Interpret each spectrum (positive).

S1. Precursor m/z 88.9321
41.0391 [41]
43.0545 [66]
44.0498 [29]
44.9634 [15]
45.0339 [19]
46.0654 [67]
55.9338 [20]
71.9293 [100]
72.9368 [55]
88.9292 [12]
Probably not a sample metabolite as such: iron adduct ion, FeHO2+. Estimated probability 0.97.

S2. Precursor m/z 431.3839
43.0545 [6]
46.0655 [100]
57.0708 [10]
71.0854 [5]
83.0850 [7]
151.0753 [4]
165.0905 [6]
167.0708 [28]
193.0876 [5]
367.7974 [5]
Fragments with one fitting formula: 83.0850 C6H11+, 46.0655 C2H8N+, 43.0545 C3H7+. Formula candidates: C24H51N2O4+ (70% of fragment height).

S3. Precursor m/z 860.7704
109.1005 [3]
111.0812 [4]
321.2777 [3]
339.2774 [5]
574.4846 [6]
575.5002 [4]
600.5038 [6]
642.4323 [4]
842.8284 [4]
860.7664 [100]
Best ion formula, uncertain: C54H102NO6+.

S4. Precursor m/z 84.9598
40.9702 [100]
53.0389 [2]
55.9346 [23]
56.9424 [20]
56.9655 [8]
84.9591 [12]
Likely inorganic or metal-containing ion. Estimated probability 0.80.

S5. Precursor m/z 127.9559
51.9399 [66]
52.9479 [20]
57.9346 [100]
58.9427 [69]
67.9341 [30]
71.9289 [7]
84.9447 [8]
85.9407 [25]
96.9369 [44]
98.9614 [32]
Likely inorganic or metal-containing ion. Estimated probability 0.80.

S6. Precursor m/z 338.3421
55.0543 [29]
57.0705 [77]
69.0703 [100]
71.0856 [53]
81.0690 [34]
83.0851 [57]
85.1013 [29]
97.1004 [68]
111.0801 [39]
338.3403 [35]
Fragments with one fitting formula: 111.0801 C7H11O+, 97.1004 C7H13+, 85.1013 C6H13+, 83.0851 C6H11+, 71.0856 C5H11+, 69.0703 C5H9+, 55.0543 C4H7+.

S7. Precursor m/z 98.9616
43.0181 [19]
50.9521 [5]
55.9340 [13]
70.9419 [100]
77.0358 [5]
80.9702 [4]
Likely inorganic or metal-containing ion. Estimated probability 0.80.

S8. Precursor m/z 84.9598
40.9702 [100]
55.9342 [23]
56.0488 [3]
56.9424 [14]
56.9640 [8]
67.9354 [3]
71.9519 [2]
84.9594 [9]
Likely inorganic or metal-containing ion. Estimated probability 0.80.

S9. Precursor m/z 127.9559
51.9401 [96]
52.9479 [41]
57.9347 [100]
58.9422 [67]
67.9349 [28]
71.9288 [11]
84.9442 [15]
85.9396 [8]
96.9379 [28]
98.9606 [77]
Likely inorganic or metal-containing ion. Estimated probability 0.80.

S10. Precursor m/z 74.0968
44.0499 [39] C2H6N+
45.0576 [4]
46.0656 [100] C2H8N+
74.0964 [28] precursor
Ion formula C4H12N+; adduct and structure open. Possibly formed in the source. Estimated probability 0.98.

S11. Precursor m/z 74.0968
44.0500 [29] C2H6N+
45.0575 [4]
46.0655 [100] C2H8N+
74.0964 [19] precursor
Ion formula C4H12N+; adduct and structure open. Possibly formed in the source. Estimated probability 0.98.

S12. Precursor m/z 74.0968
44.0498 [44] C2H6N+
45.0576 [9]
46.0655 [100] C2H8N+
56.9344 [2]
74.0963 [34] precursor
Ion formula C4H12N+; adduct and structure open. Possibly formed in the source. Estimated probability 0.98.

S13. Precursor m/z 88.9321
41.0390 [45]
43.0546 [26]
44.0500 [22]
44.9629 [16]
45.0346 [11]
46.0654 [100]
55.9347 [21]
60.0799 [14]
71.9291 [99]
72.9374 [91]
Probably not a sample metabolite as such: iron adduct ion, FeHO2+. Estimated probability 0.97.

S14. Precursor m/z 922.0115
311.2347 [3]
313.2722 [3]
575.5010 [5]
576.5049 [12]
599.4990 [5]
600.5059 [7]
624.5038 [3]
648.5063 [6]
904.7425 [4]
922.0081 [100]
Unassigned.

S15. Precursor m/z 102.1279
43.0544 [3]
44.0498 [21] C2H6N+
46.0653 [51] C2H8N+
58.0652 [100] C3H8N+
72.0804 [29] C4H10N+
73.0883 [3]
74.0963 [49] C4H12N+
83.9277 [2]
84.9373 [4]
102.1277 [61] precursor
[M+H]+ of C6H15N, probably Triethylamine, CCN(CC)CC. Likely class: Organonitrogen compounds. Estimated probability 0.80.
Structure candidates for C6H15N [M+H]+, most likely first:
  Triethylamine, CCN(CC)CC 80%
  other 20%

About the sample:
Organism or sample type: Homo sapiens
Acquired on: 6545 Q-TOF LC/MS
Dose: 40 uL injection
Data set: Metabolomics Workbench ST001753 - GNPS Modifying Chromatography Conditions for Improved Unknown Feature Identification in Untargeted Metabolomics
Keywords: GNPS
